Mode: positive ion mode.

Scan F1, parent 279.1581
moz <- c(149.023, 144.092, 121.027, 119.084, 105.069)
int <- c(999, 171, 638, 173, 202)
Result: Main product ions: 149.023 C8H5O3+, 121.027 C7H5O2+. [M+H]+ of C16H22O4; a weak lead is Dibutyl phthalate, CCCCOC(=O)c1ccccc1C(=O)OCCCC or something close to it. Likely class: Benzene and substituted derivatives. (p = 0.56). Retention 21.4 min.
Candidates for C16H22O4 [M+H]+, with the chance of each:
Dibutyl phthalate, CCCCOC(=O)c1ccccc1C(=O)OCCCC 56%
Diisobutyl phthalate, CC(C)COC(=O)c1ccccc1C(=O)OCC(C)C 8%
other 36%

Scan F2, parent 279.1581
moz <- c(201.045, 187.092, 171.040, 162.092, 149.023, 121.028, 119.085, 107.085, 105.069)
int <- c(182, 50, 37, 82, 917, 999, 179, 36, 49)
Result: Fragment formulas: 149.023 C8H5O3+, 121.028 C7H5O2+, 119.085 C9H11+. [M+H]+ of C16H22O4; probably Dibutyl phthalate, CCCCOC(=O)c1ccccc1C(=O)OCCCC or a near isomer. Likely class: Benzene and substituted derivatives. (p = 0.77). Retention 21.5 min.
Candidates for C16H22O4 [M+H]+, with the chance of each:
Dibutyl phthalate, CCCCOC(=O)c1ccccc1C(=O)OCCCC 77%
Diisobutyl phthalate, CC(C)COC(=O)c1ccccc1C(=O)OCC(C)C 7%
other 16%

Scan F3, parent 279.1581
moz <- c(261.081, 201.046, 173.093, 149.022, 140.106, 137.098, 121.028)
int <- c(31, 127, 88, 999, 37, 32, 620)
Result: Fragment formulas: 149.022 C8H5O3+, 121.028 C7H5O2+. [M+H]+ of C16H22O4; a weak lead is Dibutyl phthalate, CCCCOC(=O)c1ccccc1C(=O)OCCCC or something close to it. Likely class: Benzene and substituted derivatives. (p = 0.56). Retention 21.6 min.
Candidates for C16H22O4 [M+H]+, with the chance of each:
Dibutyl phthalate, CCCCOC(=O)c1ccccc1C(=O)OCCCC 56%
Diisobutyl phthalate, CC(C)COC(=O)c1ccccc1C(=O)OCC(C)C 11%
Butyl isobutyl phthalate, CCCCOC(=O)c1ccccc1C(=O)OCC(C)C 3%
other 30%

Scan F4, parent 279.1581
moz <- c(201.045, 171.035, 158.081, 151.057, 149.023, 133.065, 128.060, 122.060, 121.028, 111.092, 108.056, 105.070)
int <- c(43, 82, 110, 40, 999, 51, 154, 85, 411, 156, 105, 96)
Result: Assigned ions: 149.023 C8H5O3+, 121.028 C7H5O2+, 105.070 C8H9+. Likely formula C16H22O4 ([M+H]+, ion C16H23O4+). Likely class: Benzene and substituted derivatives. (p = 0.87). Retention 21.6 min.
Candidates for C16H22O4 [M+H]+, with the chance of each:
Dibutyl phthalate, CCCCOC(=O)c1ccccc1C(=O)OCCCC 44%
Diisobutyl phthalate, CC(C)COC(=O)c1ccccc1C(=O)OCC(C)C 3%
other 53%

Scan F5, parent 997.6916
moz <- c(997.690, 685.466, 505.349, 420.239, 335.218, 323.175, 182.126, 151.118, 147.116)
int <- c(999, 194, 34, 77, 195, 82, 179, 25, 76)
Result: Ion formula probably C57H98NaO12+. Retention 21.6 min.

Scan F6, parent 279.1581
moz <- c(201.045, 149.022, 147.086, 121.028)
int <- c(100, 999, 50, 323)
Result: Likely formula C16H22O4 ([M+H]+, ion C16H23O4+). Likely class: Benzene and substituted derivatives. (p = 0.89). Retention 21.7 min.
Candidates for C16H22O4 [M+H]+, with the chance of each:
Dibutyl phthalate, CCCCOC(=O)c1ccccc1C(=O)OCCCC 32%
Diisobutyl phthalate, CC(C)COC(=O)c1ccccc1C(=O)OCC(C)C 8%
other 60%

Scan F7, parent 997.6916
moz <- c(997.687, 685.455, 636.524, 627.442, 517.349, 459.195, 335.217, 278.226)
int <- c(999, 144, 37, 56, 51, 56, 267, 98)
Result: Fragments: 685.455 C37H65O11+, 335.217 C18H32NaO4+. Ion formula probably C57H98NaO12+. Retention 21.8 min.

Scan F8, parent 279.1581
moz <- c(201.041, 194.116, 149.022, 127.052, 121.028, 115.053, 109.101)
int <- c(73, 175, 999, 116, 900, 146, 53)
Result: Fragment formulas: 149.022 C8H5O3+, 127.052 C10H7+, 121.028 C7H5O2+, 115.053 C9H7+. [M+H]+ of C16H22O4; probably Dibutyl phthalate, CCCCOC(=O)c1ccccc1C(=O)OCCCC or a near isomer. Likely class: Benzene and substituted derivatives. (p = 0.77). Retention 21.8 min.
Candidates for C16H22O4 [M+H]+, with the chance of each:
Dibutyl phthalate, CCCCOC(=O)c1ccccc1C(=O)OCCCC 77%
Diisobutyl phthalate, CC(C)COC(=O)c1ccccc1C(=O)OCC(C)C 6%
other 17%

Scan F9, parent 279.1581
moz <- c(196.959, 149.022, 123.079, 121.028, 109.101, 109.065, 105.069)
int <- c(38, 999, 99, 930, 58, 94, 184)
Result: Fragment formulas: 149.022 C8H5O3+, 123.079 C8H11O+, 121.028 C7H5O2+, 109.101 C8H13+, 109.065 C7H9O+, 105.069 C8H9+. Likely formula C16H22O4 ([M+H]+, ion C16H23O4+). Likely class: Benzene and substituted derivatives. (p = 0.94). Retention 21.9 min.
Candidates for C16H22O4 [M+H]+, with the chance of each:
Dibutyl phthalate, CCCCOC(=O)c1ccccc1C(=O)OCCCC 30%
Diisobutyl phthalate, CC(C)COC(=O)c1ccccc1C(=O)OCC(C)C 15%
MEHP, CCCCC(CC)COC(=O)c1ccccc1C(=O)O 3%
other 52%

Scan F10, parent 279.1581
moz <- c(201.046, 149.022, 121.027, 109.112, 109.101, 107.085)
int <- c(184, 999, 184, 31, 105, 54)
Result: Assigned ions: 149.022 C8H5O3+, 121.027 C7H5O2+, 109.101 C8H13+, 107.085 C8H11+. [M+H]+ of C16H22O4; probably Dibutyl phthalate, CCCCOC(=O)c1ccccc1C(=O)OCCCC or a near isomer. Likely class: Benzene and substituted derivatives. (p = 0.79). Retention 21.9 min.
Candidates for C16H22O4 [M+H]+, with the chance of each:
Dibutyl phthalate, CCCCOC(=O)c1ccccc1C(=O)OCCCC 79%
Diisobutyl phthalate, CC(C)COC(=O)c1ccccc1C(=O)OCC(C)C 6%
other 15%

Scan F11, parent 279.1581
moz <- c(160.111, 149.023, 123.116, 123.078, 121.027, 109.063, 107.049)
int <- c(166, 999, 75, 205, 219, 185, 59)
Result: Fragment formulas: 149.023 C8H5O3+, 121.027 C7H5O2+, 109.063 C7H9O+. [M+H]+ of C16H22O4; a weak lead is Dibutyl phthalate, CCCCOC(=O)c1ccccc1C(=O)OCCCC or something close to it. Likely class: Benzene and substituted derivatives. (p = 0.68). Retention 21.9 min.
Candidates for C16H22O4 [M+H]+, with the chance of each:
Dibutyl phthalate, CCCCOC(=O)c1ccccc1C(=O)OCCCC 68%
Diisobutyl phthalate, CC(C)COC(=O)c1ccccc1C(=O)OCC(C)C 8%
other 24%

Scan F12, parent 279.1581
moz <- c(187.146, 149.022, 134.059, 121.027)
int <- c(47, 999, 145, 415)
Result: [M+H]+ of C16H22O4; a weak lead is Dibutyl phthalate, CCCCOC(=O)c1ccccc1C(=O)OCCCC or something close to it. Likely class: Benzene and substituted derivatives. (p = 0.56). Retention 21.9 min.
Candidates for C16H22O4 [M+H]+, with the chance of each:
Dibutyl phthalate, CCCCOC(=O)c1ccccc1C(=O)OCCCC 56%
Diisobutyl phthalate, CC(C)COC(=O)c1ccccc1C(=O)OCC(C)C 9%
Butyl isobutyl phthalate, CCCCOC(=O)c1ccccc1C(=O)OCC(C)C 3%
Octyl hydrogen phthalate, CCCCCCCCOC(=O)c1ccccc1C(=O)O 3%
other 29%

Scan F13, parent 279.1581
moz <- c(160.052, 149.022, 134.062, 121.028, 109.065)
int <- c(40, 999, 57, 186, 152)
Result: Assigned ions: 149.022 C8H5O3+, 121.028 C7H5O2+, 109.065 C7H9O+. Likely formula C16H22O4 ([M+H]+, ion C16H23O4+). Likely class: Benzene and substituted derivatives. (p = 0.85). Retention 22.0 min.
Candidates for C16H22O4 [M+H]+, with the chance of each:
Dibutyl phthalate, CCCCOC(=O)c1ccccc1C(=O)OCCCC 32%
Diisobutyl phthalate, CC(C)COC(=O)c1ccccc1C(=O)OCC(C)C 13%
Octyl hydrogen phthalate, CCCCCCCCOC(=O)c1ccccc1C(=O)O 3%
other 52%

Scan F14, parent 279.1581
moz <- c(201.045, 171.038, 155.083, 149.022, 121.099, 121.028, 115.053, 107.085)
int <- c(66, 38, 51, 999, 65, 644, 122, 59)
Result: Assigned ions: 149.022 C8H5O3+, 121.028 C7H5O2+. [M+H]+ of C16H22O4; probably Dibutyl phthalate, CCCCOC(=O)c1ccccc1C(=O)OCCCC or a near isomer. Likely class: Benzene and substituted derivatives. (p = 0.77). Retention 22.1 min.
Candidates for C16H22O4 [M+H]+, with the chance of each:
Dibutyl phthalate, CCCCOC(=O)c1ccccc1C(=O)OCCCC 77%
Diisobutyl phthalate, CC(C)COC(=O)c1ccccc1C(=O)OCC(C)C 7%
other 16%

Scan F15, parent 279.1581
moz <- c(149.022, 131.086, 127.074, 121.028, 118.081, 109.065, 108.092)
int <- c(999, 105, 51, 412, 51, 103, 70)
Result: Main product ions: 149.022 C8H5O3+, 131.086 C10H11+, 121.028 C7H5O2+. [M+H]+ of C16H22O4; probably Dibutyl phthalate, CCCCOC(=O)c1ccccc1C(=O)OCCCC or a near isomer. Likely class: Benzene and substituted derivatives. (p = 0.77). Retention 22.2 min.
Candidates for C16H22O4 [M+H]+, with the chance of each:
Dibutyl phthalate, CCCCOC(=O)c1ccccc1C(=O)OCCCC 77%
Diisobutyl phthalate, CC(C)COC(=O)c1ccccc1C(=O)OCC(C)C 9%
other 14%

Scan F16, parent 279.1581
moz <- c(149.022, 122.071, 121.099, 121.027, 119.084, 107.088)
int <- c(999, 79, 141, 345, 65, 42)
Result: Peaks explained: 149.022 C8H5O3+, 121.027 C7H5O2+. [M+H]+ of C16H22O4; a weak lead is Dibutyl phthalate, CCCCOC(=O)c1ccccc1C(=O)OCCCC or something close to it. Likely class: Benzene and substituted derivatives. (p = 0.56). Retention 22.2 min.
Candidates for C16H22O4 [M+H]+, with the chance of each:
Dibutyl phthalate, CCCCOC(=O)c1ccccc1C(=O)OCCCC 56%
Diisobutyl phthalate, CC(C)COC(=O)c1ccccc1C(=O)OCC(C)C 8%
other 36%

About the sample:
Species: Oldenlandia diffusa
Instrument: 6545 Q-TOF LC/MS
Preparation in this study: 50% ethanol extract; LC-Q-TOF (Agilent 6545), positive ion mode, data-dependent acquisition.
Sample: material: herbal medicine (traditional Chinese medicine) extract; extract: 50% ethanol
Data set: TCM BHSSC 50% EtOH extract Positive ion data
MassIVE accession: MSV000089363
